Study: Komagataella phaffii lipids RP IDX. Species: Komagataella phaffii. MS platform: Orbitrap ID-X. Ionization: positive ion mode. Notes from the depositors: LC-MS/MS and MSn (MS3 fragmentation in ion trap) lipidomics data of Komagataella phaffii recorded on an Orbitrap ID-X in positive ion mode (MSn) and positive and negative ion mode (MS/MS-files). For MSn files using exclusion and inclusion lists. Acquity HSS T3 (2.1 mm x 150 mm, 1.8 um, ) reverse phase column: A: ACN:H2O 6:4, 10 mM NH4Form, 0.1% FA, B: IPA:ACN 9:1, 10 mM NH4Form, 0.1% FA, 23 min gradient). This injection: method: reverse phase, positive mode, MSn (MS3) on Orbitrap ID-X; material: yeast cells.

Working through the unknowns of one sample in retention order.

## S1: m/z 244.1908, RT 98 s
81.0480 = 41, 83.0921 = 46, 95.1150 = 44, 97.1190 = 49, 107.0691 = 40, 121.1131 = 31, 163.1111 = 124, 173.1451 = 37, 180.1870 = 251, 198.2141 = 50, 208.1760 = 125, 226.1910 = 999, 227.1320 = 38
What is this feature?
Composition C13H26NO3+; not identified further. A better scan would help confirm this. Much of the strong signal is not assigned to this ion.

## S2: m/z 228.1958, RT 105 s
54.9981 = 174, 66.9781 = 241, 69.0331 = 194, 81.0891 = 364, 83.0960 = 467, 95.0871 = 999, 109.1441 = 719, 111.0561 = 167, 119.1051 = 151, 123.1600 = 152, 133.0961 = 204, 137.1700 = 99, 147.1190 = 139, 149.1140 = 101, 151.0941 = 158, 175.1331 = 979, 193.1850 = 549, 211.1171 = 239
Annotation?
Composition C13H26NO2+; not identified further. A better scan would help confirm this. Much of the strong signal is not assigned to this ion.

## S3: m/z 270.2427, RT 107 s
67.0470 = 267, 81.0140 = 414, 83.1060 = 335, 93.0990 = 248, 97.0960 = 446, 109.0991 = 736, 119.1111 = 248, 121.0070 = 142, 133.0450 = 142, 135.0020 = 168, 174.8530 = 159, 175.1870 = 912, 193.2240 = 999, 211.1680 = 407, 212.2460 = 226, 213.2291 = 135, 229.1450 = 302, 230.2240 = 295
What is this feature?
Best ion formula, uncertain: C16H32NO2+. Much of the strong signal is not assigned to this ion.

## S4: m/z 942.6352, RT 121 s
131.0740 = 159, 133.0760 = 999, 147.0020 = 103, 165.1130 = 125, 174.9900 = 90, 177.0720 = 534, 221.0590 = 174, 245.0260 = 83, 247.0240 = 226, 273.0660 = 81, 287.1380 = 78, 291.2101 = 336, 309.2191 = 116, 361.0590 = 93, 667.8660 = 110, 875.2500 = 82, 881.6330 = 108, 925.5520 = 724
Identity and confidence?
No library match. No formula scored well. Low-mass fragments fit 165.1130 C8H13N4+, 133.0760 C8H9N2+.

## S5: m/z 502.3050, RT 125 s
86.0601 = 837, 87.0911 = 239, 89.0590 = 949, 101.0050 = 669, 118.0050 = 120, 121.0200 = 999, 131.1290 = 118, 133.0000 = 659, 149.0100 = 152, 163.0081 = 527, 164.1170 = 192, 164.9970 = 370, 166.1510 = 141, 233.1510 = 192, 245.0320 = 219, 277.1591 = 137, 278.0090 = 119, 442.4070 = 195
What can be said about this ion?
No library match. No formula scored well. Low-mass fragments fit 131.1290 C5H15N4+, 87.0911 C4H11N2+, 86.0601 C4H8NO+.

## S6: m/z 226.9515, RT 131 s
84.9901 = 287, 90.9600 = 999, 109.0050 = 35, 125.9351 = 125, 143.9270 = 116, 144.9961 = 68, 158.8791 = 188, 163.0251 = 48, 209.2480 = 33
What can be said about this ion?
Likely salt cluster ion: C3HO4F3Na3+. A better scan would help confirm this. Estimated probability 0.95.

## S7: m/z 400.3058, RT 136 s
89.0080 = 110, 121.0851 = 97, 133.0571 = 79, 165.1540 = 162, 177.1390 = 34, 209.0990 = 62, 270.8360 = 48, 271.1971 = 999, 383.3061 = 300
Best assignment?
Best ion formula, uncertain: C22H42NO5+. A better scan would help confirm this. Much of the strong signal is not assigned to this ion.

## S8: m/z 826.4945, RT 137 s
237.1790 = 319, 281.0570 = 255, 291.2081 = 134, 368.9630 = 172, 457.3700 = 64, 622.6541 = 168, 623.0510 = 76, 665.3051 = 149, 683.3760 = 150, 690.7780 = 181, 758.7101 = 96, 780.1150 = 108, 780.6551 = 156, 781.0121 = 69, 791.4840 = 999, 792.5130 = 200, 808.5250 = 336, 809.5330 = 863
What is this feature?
Best ion formula, uncertain: C43H72NO14+.
